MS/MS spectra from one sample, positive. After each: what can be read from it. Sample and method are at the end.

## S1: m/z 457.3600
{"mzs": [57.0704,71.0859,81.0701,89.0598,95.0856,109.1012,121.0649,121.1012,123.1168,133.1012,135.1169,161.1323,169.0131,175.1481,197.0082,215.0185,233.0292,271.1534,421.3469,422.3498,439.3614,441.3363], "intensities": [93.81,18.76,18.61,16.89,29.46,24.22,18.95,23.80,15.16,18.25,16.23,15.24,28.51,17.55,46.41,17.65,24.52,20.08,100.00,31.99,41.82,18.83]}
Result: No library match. Formula: undetermined. Low-mass fragments fit 161.1323 C12H17+, 135.1169 C10H15+, 133.1012 C10H13+, 123.1168 C9H15+, 121.1012 C9H13+, 109.1012 C8H13+, 95.0856 C7H11+, 89.0598 C4H9O2+, 81.0701 C6H9+, 71.0859 C5H11+, 57.0704 C4H9+. Retention time: 5.1 min.

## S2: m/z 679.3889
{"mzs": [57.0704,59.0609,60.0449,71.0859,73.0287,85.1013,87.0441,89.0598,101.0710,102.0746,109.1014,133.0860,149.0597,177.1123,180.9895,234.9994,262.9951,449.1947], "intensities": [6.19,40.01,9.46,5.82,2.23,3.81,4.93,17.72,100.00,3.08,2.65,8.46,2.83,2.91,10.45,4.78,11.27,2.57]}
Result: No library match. Formula: undetermined. Low-mass fragments fit 101.0710 C4H9N2O+, 89.0598 C4H9O2+, 71.0859 C5H11+, 60.0449 C2H6NO+, 59.0609 C2H7N2+, 57.0704 C4H9+. Retention time: 5.1 min.

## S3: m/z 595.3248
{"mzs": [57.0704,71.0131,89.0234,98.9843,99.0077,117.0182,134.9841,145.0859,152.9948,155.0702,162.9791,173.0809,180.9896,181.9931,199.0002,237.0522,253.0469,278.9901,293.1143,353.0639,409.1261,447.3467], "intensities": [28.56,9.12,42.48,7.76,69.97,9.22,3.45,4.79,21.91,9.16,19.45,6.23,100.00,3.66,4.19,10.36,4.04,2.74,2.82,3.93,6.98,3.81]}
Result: Best ion formula, uncertain: C28H52O11P+. Estimated probability 0.65. Retention time: 5.2 min.
Fragment ions: 409.1261 C16H26O10P+ | 253.0469 C8H14O7P+ | 237.0522 C8H14O6P+ | 199.0002 C4H8O7P+ | 180.9896 C4H6O6P+ | 173.0809 C8H13O4+ | 162.9791 C4H4O5P+ | 155.0702 C8H11O3+ | 152.9948 C3H6O5P+ | 145.0859 C7H13O3+ | 117.0182 C4H5O4+ | 99.0077 C4H3O3+ | 98.9843 H4O4P+ | 89.0234 C3H5O3+ | 71.0131 C3H3O2+ | 57.0704 C4H9+

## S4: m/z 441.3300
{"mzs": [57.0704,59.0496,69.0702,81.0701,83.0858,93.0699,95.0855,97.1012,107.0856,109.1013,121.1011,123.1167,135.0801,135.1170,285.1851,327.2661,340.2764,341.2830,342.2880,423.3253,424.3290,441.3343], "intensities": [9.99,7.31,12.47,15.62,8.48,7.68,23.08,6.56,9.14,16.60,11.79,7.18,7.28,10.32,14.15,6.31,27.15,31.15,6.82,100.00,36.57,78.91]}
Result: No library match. Formula: undetermined. Low-mass fragments fit 135.1170 C10H15+, 123.1167 C9H15+, 121.1011 C9H13+, 109.1013 C8H13+, 107.0856 C8H11+, 97.1012 C7H13+, 95.0855 C7H11+, 93.0699 C7H9+, 83.0858 C6H11+, 81.0701 C6H9+, 69.0702 C5H9+, 59.0496 C3H7O+, 57.0704 C4H9+. Retention time: 5.2 min.

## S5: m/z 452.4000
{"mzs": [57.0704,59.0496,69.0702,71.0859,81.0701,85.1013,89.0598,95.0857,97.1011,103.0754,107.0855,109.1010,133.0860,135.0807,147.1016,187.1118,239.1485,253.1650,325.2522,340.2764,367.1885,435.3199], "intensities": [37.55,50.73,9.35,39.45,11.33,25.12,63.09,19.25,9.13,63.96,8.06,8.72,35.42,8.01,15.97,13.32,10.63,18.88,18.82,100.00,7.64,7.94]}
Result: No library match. Formula: undetermined. Low-mass fragments fit 109.1010 C8H13+, 107.0855 C8H11+, 97.1011 C7H13+, 95.0857 C7H11+, 89.0598 C4H9O2+, 85.1013 C6H13+, 81.0701 C6H9+, 71.0859 C5H11+, 69.0702 C5H9+, 59.0496 C3H7O+, 57.0704 C4H9+. Retention time: 5.2 min.

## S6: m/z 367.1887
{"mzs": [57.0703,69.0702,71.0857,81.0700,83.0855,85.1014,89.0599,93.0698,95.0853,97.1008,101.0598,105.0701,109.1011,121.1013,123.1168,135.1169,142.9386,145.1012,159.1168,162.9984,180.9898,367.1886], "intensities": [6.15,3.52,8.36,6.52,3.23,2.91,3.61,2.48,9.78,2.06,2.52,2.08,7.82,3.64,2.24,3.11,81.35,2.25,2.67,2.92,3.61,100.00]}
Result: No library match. Formula: undetermined. Low-mass fragments fit 109.1011 C8H13+, 95.0853 C7H11+, 81.0700 C6H9+, 71.0857 C5H11+, 57.0703 C4H9+. Retention time: 5.2 min.

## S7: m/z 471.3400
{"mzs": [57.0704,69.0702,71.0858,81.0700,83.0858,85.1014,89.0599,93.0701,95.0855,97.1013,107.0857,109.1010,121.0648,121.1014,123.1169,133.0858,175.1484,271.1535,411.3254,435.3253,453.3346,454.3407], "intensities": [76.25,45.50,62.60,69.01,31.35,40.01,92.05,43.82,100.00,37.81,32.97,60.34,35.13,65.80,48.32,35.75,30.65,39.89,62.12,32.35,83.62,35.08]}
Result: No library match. Formula: undetermined. Low-mass fragments fit 123.1169 C9H15+, 121.1014 C9H13+, 109.1010 C8H13+, 107.0857 C8H11+, 97.1013 C7H13+, 95.0855 C7H11+, 93.0701 C7H9+, 89.0599 C4H9O2+, 85.1014 C6H13+, 83.0858 C6H11+, 81.0700 C6H9+, 71.0858 C5H11+, 69.0702 C5H9+, 57.0704 C4H9+. Retention time: 5.2 min.

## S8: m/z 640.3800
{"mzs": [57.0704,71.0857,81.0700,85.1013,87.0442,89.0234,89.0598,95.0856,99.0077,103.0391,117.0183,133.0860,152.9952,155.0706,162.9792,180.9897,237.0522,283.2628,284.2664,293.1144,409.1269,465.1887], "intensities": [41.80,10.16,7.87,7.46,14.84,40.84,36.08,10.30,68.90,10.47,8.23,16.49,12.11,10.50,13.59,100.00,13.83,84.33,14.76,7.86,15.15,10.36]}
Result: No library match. Formula: undetermined. Low-mass fragments fit 155.0706 C8H11O3+, 103.0391 C4H7O3+, 99.0077 C4H3O3+, 95.0856 C7H11+, 89.0598 C4H9O2+, 89.0234 C3H5O3+, 87.0442 C4H7O2+, 85.1013 C6H13+, 81.0700 C6H9+, 71.0857 C5H11+, 57.0704 C4H9+. Retention time: 5.2 min.

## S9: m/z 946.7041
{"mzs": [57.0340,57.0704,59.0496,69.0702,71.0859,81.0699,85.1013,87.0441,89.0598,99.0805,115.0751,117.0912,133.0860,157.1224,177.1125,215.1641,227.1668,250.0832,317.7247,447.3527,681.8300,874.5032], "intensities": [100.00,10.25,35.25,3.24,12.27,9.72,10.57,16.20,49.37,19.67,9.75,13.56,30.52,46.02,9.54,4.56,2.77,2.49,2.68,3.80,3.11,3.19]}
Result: Best ion formula, uncertain: C48H100NO16+. A better scan would help confirm this. Estimated probability 0.69. Retention time: 5.2 min.
Fragment ions: 215.1641 C12H23O3+ | 177.1125 C8H17O4+ | 157.1224 C9H17O2+ | 133.0860 C6H13O3+ | 117.0912 C6H13O2+ | 115.0751 C6H11O2+ | 99.0805 C6H11O+ | 89.0598 C4H9O2+ | 87.0441 C4H7O2+ | 85.1013 C6H13+ | 81.0699 C6H9+ | 71.0859 C5H11+ | 59.0496 C3H7O+ | 57.0704 C4H9+ | 57.0340 C3H5O+
Candidates for C48H96O16 [M+NH4]+, with the chance of each: CCCCCCCCC=CCCCCCCCCOCCOCCOCCOCCOCCOCCOCCOCCOCCOCCOCCOCCOCCOCCOCCO: 0.24 | other: 0.76

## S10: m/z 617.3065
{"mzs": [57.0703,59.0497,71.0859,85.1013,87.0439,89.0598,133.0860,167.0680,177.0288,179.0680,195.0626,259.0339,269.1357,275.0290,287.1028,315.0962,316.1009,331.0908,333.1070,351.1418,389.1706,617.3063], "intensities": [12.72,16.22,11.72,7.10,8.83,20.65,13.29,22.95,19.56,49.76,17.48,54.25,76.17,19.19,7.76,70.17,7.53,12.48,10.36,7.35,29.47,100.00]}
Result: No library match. Formula: undetermined. Low-mass fragments fit 89.0598 C4H9O2+, 87.0439 C4H7O2+, 85.1013 C6H13+, 71.0859 C5H11+, 59.0497 C3H7O+, 57.0703 C4H9+. Retention time: 5.2 min.

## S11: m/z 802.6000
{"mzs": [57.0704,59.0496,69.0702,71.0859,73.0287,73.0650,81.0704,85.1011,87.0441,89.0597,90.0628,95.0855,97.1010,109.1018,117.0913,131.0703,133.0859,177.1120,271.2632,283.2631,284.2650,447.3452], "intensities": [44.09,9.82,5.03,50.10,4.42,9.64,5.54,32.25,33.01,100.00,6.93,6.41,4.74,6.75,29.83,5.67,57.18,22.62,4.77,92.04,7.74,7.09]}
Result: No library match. Formula: undetermined. Low-mass fragments fit 117.0913 C6H13O2+, 109.1018 C8H13+, 95.0855 C7H11+, 89.0597 C4H9O2+, 87.0441 C4H7O2+, 85.1011 C6H13+, 81.0704 C6H9+, 71.0859 C5H11+, 69.0702 C5H9+, 59.0496 C3H7O+, 57.0704 C4H9+. Retention time: 5.2 min.

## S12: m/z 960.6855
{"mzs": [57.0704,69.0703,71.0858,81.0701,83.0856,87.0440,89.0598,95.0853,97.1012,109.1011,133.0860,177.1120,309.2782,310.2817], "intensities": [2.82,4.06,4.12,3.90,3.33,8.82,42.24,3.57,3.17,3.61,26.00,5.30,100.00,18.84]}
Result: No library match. Formula: undetermined. Low-mass fragments fit 89.0598 C4H9O2+, 87.0440 C4H7O2+. Retention time: 5.2 min.

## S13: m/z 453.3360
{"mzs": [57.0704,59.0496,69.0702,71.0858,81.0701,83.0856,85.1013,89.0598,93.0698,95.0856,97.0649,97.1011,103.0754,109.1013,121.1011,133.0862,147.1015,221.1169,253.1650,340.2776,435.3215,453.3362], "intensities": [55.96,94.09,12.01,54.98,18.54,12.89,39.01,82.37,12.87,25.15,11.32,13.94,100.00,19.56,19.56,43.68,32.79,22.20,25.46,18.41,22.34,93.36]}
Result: Composition C30H45O3+; not identified further. A better scan would help confirm this. Estimated probability 0.93. Retention time: 5.2 min.
Fragment ions: 453.3362 C30H45O3+ (precursor) | 340.2776 C24H36O+• | 221.1169 C13H17O3+ | 147.1015 C7H15O3+ | 121.1011 C9H13+ | 109.1013 C8H13+ | 103.0754 C5H11O2+ | 97.1011 C7H13+ | 97.0649 C6H9O+ | 95.0856 C7H11+ | 93.0698 C7H9+ | 85.1013 C6H13+ | 83.0856 C6H11+ | 81.0701 C6H9+ | 71.0858 C5H11+ | 69.0702 C5H9+ | 59.0496 C3H7O+ | 57.0704 C4H9+

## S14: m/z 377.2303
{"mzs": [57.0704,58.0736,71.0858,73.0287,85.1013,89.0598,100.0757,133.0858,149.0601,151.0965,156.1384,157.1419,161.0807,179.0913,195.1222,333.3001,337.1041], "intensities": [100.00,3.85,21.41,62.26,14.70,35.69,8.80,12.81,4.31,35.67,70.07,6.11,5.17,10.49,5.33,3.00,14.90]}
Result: Best ion formula, uncertain: C22H33O5+. May be an in-source fragment. Estimated probability 0.70. Retention time: 5.2 min.
Fragment ions: 195.1222 C8H19O5+ | 179.0913 C7H15O5+ | 161.0807 C7H13O4+ | 151.0965 C6H15O4+ | 149.0601 C9H9O2+ | 85.1013 C6H13+ | 73.0287 C3H5O2+ | 71.0858 C5H11+ | 57.0704 C4H9+

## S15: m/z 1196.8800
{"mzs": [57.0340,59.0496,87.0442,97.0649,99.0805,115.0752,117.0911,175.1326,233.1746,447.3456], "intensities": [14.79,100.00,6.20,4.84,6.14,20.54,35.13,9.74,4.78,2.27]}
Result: [M+NH4]+ of C60H122O21; best candidate, uncertain: CC(O)COC(C)COC(C)COC(C)COC(C)COC(C)COC(C)COC(C)COC(C)COC(C)COC(C)COC(C)COC(C)COC(C)COC(C)COC(C)COC(C)COC(C)COC(C)COC(C)CO. Likely class: Organooxygen compounds. Estimated probability 0.53. Retention time: 5.2 min.
Fragment ions: 233.1746 C12H25O4+ | 175.1326 C9H19O3+ | 117.0911 C6H13O2+ | 115.0752 C6H11O2+ | 99.0805 C6H11O+ | 97.0649 C6H9O+ | 87.0442 C4H7O2+ | 59.0496 C3H7O+ | 57.0340 C3H5O+
Candidates for C60H122O21 [M+NH4]+, with the chance of each: CC(O)COC(C)COC(C)COC(C)COC(C)COC(C)COC(C)COC(C)COC(C)COC(C)COC(C)COC(C)COC(C)COC(C)COC(C)COC(C)COC(C)COC(C)COC(C)COC(C)CO: 0.53 | other: 0.47

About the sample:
Organism: Homo sapiens
Acquired on: Q Exactive
Sample metadata: material: arm skin swab; extract: ethanol-water (9:1); time: day 7; method: C18 reverse phase, positive ESI, Q Exactive
Tags: SEED, untargeted metabolomics, fecal
Accession: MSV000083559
